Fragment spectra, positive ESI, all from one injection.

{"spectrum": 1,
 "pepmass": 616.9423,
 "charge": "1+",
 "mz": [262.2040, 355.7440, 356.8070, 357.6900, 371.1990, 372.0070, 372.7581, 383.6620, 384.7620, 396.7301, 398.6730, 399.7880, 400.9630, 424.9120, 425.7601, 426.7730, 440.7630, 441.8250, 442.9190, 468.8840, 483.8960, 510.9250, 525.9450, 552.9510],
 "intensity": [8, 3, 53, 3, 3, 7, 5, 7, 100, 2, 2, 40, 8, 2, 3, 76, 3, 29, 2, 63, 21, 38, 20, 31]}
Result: Likely inorganic or metal-containing ion. Estimated probability 0.65. Eluted at 33.1 min.

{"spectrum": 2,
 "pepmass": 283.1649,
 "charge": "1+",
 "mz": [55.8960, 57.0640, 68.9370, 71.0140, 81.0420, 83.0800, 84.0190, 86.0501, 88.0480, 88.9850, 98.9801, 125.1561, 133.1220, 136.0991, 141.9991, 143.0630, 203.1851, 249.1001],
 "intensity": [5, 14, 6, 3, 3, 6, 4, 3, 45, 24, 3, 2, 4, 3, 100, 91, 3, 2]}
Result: Tentative composition C14H23N2O4+. A better scan would help confirm this. Much of the strong signal is not assigned to this ion. Eluted at 33.1 min.

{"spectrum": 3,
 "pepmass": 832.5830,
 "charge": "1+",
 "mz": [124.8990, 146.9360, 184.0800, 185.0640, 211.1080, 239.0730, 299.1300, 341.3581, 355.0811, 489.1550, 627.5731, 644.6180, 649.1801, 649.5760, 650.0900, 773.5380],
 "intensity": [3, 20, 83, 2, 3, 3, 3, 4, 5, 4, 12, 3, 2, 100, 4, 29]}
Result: Ion formula C46H84NNaO8P+; adduct and structure open. A better scan would help confirm this. Eluted at 33.1 min.

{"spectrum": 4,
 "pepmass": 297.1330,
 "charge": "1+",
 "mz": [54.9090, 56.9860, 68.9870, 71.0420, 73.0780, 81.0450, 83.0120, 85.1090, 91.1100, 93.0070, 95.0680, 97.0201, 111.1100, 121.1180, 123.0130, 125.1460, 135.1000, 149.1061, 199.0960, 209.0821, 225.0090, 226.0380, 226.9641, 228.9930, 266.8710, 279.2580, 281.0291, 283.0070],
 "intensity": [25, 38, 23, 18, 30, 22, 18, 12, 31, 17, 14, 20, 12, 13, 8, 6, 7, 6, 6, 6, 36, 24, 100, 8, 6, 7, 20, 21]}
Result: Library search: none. Formula: undetermined. Eluted at 33.1 min.

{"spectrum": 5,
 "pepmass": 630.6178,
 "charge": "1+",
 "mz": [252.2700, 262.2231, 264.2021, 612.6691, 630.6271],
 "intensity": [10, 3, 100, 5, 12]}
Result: Ion formula C42H80NO2+; adduct and structure open. A better scan would help confirm this. Much of the strong signal is not assigned to this ion. Eluted at 33.1 min.

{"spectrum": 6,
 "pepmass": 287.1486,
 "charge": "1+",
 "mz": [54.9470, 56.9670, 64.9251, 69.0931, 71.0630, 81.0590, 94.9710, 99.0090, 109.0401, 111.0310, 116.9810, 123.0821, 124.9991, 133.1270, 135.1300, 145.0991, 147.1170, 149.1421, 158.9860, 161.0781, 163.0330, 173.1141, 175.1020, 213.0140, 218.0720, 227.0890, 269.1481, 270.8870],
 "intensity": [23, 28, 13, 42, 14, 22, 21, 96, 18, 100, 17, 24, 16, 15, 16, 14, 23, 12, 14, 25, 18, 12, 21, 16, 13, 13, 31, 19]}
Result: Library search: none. Formula: undetermined. Eluted at 33.1 min.

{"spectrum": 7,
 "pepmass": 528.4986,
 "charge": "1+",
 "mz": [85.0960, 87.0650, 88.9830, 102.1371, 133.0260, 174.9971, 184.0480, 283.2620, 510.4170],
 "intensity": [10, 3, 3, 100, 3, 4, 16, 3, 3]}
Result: Tentative composition C32H66NO4+. Much of the strong signal is not assigned to this ion. Eluted at 33.1 min.

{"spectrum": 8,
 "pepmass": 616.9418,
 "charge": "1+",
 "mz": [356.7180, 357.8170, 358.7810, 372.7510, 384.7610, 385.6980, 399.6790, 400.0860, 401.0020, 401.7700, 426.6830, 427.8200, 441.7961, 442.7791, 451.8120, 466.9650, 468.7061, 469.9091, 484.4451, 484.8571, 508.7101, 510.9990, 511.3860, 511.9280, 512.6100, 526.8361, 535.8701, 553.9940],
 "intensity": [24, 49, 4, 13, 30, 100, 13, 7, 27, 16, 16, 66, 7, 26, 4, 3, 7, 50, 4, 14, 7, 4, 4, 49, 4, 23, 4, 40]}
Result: Likely inorganic or metal-containing ion. Estimated probability 0.65. Eluted at 33.1 min.

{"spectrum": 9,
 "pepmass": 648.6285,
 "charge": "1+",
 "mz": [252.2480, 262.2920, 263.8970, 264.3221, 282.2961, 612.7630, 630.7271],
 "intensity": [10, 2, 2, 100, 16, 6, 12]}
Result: Ion formula C42H82NO3+; adduct and structure open. A better scan would help confirm this. Much of the strong signal is not assigned to this ion. Eluted at 33.1 min.

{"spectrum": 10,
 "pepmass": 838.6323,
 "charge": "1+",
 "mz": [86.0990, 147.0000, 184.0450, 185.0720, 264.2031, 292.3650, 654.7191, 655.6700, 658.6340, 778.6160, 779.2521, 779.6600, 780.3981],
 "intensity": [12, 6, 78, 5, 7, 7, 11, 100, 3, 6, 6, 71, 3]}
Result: Tentative composition C48H89NO8P+. A better scan would help confirm this. Eluted at 33.1 min.

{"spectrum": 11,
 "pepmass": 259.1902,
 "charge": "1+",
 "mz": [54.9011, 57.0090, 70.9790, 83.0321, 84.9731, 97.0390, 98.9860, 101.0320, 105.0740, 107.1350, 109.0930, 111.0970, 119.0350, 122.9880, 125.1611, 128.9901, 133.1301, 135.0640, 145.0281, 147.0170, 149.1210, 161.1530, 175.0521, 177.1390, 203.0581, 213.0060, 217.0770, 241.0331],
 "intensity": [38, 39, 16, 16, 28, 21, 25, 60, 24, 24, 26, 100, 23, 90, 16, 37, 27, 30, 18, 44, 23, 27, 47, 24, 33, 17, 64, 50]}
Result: Tentative composition C14H27O4+. Much of the strong signal is not assigned to this ion. Eluted at 33.1 min.

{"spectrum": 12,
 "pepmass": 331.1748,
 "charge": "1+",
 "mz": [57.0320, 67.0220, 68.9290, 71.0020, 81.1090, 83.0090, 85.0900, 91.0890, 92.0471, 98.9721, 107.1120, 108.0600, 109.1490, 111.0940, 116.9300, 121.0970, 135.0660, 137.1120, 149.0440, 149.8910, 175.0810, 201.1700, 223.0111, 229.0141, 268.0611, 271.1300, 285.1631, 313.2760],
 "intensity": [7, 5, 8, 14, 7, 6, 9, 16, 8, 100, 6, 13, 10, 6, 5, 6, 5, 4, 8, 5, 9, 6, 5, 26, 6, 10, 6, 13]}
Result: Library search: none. Formula: undetermined. Eluted at 33.1 min.

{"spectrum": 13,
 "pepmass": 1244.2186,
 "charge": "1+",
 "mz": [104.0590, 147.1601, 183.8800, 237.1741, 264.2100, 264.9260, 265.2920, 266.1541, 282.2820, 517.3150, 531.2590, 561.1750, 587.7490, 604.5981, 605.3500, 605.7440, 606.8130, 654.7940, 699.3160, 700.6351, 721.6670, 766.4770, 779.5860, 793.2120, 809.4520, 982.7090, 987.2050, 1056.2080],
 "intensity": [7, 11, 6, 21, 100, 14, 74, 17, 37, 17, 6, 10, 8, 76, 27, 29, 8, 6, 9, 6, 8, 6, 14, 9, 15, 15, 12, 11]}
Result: Tentative composition C80H159N2O6+. This ion alone may not settle the call. Much of the strong signal is not assigned to this ion. Eluted at 33.1 min.

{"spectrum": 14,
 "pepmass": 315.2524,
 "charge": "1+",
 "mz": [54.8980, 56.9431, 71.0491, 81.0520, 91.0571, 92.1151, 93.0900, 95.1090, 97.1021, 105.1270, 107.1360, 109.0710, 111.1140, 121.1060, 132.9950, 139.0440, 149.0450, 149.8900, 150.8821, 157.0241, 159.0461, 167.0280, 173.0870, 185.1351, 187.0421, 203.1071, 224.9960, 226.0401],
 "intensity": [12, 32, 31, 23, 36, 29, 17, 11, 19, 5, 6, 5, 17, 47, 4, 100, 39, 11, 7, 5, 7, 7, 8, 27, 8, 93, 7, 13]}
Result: Tentative composition C18H35O4+. A better scan would help confirm this. Much of the strong signal is not assigned to this ion. Eluted at 33.1 min.

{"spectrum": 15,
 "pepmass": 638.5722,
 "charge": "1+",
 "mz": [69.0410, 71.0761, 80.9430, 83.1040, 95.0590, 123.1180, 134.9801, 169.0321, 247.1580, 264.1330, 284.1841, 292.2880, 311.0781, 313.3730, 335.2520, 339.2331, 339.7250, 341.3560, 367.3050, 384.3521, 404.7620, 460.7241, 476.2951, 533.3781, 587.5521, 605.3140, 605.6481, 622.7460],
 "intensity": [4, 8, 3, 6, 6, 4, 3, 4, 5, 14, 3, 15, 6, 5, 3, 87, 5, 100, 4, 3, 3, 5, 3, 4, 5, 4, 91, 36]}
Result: Tentative composition C39H76NO5+. Much of the strong signal is not assigned to this ion. Eluted at 33.1 min.

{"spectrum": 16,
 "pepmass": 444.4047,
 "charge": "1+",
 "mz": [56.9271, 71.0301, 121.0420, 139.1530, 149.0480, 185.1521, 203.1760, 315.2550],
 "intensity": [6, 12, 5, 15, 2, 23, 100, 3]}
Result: Ion formula C26H54NO4+; adduct and structure open. A better scan would help confirm this. Much of the strong signal is not assigned to this ion. Eluted at 33.1 min.

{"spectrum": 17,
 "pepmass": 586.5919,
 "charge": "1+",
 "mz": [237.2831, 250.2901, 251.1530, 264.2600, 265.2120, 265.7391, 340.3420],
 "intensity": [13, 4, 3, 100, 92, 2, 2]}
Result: Tentative composition C40H76NO+. This ion alone may not settle the call. Much of the strong signal is not assigned to this ion. Eluted at 33.1 min.

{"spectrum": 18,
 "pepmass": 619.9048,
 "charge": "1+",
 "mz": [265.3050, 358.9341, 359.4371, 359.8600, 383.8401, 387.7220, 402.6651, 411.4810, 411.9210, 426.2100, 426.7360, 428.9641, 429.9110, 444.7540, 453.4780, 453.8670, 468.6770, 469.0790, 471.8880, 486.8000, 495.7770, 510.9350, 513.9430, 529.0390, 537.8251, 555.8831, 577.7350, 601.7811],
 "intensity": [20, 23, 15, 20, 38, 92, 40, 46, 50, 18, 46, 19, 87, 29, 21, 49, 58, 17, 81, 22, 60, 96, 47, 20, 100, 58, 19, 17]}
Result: Likely inorganic or metal-containing ion. Estimated probability 0.65. Eluted at 33.1 min.

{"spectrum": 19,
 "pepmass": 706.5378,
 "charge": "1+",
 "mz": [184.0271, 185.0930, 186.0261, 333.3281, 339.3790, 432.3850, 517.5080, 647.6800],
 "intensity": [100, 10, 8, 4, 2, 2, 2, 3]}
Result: Tentative composition C38H77NO8P+. A better scan would help confirm this. Estimated probability 0.86. Eluted at 33.1 min.
Fragment ions: 185.0930 = C6H18O4P+; 184.0271 = C8H9O3P+•

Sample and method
Organism or sample type: Homo sapiens
Mass spectrometer: Orbitrap Eclipse
Sample: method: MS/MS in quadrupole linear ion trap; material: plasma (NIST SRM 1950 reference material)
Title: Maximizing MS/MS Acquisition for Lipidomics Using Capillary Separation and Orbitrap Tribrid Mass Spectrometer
Keywords: lipidomics, nanoLC, tribrid instrument
Repository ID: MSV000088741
